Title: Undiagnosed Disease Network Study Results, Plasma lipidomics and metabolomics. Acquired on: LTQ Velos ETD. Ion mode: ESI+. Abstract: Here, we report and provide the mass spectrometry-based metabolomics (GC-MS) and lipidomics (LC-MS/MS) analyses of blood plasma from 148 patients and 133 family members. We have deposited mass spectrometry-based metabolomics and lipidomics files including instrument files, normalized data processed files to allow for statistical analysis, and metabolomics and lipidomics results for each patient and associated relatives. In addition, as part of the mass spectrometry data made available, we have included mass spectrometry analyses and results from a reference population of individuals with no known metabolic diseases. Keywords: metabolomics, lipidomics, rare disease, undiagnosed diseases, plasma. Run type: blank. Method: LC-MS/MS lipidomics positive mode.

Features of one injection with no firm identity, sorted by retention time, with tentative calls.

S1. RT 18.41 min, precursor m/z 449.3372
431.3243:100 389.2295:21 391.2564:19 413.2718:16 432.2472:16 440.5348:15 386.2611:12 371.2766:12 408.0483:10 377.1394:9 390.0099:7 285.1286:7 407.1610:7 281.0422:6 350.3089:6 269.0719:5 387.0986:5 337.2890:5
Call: Ion formula probably C26H45N2O4+. (p = 0.83).
Peaks:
337.2890 C25H37+
391.2564 C22H35N2O4+ loss of C4H10
431.3243 C26H43N2O3+ loss of H2O

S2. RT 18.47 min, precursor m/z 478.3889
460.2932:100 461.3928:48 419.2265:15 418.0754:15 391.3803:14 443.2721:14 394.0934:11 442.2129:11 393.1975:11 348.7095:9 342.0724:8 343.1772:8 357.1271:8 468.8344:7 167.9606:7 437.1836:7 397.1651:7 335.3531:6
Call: Ion formula probably C29H52NO4+. Some main peaks are unassigned, so the spectrum may be mixed.

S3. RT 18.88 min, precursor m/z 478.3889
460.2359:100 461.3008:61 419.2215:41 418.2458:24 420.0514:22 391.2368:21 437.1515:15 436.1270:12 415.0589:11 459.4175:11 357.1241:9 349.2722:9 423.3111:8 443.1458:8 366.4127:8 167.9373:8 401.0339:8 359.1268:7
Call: Ion formula probably C29H52NO4+. This scan alone may not settle the call. Some main peaks are unassigned, so the spectrum may be mixed.

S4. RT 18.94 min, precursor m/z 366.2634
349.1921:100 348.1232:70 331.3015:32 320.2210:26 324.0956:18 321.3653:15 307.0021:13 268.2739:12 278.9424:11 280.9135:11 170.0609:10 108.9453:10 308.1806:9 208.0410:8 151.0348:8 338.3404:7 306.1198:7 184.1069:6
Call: Ion formula probably C21H36NO4+. Some main peaks are unassigned, so the spectrum may be mixed.

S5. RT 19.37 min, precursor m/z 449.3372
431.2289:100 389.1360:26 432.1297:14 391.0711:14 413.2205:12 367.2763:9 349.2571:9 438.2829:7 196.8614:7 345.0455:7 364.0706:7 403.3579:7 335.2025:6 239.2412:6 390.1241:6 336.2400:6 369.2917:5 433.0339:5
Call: Ion formula probably C26H45N2O4+. This scan alone may not settle the call. Some main peaks are unassigned, so the spectrum may be mixed.

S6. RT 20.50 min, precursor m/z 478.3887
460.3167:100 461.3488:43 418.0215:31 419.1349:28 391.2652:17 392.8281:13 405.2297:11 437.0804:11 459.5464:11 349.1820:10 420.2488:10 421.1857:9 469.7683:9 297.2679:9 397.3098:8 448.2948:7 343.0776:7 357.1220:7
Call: Ion formula probably C29H52NO4+. This scan alone may not settle the call. Some main peaks are unassigned, so the spectrum may be mixed.

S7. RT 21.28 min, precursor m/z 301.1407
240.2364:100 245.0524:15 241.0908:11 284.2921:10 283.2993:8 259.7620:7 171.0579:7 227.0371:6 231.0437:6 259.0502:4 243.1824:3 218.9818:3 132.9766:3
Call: Ion formula C16H22NaO4+; adduct and structure open. This ion alone may not settle the call. Some main peaks are unassigned, so the spectrum may be mixed.

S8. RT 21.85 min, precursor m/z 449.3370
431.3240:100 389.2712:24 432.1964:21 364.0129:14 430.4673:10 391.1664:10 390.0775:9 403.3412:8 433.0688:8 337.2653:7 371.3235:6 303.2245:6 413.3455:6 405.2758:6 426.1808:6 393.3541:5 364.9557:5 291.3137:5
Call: Ion formula probably C26H45N2O4+. (p = 0.85).
Peaks:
337.2653 C23H33N2+
389.2712 C24H37O4+ loss of C2H8N2
405.2758 C23H37N2O4+ loss of C3H8
431.3240 C26H43N2O3+ loss of H2O

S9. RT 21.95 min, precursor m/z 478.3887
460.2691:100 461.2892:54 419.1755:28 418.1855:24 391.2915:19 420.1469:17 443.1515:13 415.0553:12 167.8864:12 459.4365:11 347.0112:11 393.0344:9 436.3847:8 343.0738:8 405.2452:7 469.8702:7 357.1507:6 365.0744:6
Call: Ion formula probably C29H52NO4+. Some main peaks are unassigned, so the spectrum may be mixed.

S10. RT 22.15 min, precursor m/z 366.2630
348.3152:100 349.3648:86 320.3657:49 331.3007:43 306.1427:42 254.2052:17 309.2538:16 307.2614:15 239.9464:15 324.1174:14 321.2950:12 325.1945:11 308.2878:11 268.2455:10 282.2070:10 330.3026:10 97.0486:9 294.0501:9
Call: Ion formula probably C21H36NO4+. Some main peaks are unassigned, so the spectrum may be mixed.

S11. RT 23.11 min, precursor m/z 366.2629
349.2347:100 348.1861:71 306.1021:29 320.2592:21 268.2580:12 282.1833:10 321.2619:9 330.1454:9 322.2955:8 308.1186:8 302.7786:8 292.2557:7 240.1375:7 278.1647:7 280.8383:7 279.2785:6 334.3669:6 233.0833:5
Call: Ion formula probably C21H36NO4+. (p = 0.85).
Peaks:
320.2592 C20H34NO2+ loss of CH2O2
349.2347 C21H33O4+ loss of NH3

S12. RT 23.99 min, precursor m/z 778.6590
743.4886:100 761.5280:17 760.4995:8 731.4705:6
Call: Ion formula probably C44H91NO7P+. The selected precursor is its M+2 isotope peak.

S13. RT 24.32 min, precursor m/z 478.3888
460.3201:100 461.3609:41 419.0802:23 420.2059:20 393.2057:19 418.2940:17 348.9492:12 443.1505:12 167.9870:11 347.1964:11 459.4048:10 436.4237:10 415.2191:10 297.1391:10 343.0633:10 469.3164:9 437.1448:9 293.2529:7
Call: Ion formula probably C29H52NO4+. Some main peaks are unassigned, so the spectrum may be mixed.

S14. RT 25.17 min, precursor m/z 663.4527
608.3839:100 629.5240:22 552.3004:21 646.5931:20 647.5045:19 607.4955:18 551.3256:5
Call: Ion formula C42H64O4P+; adduct and structure open. This scan alone may not settle the call. Some main peaks are unassigned, so the spectrum may be mixed.

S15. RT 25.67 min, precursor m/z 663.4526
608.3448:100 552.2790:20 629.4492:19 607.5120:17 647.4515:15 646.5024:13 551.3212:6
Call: Ion formula C42H64O4P+; adduct and structure open. This scan alone may not settle the call. Some main peaks are unassigned, so the spectrum may be mixed.
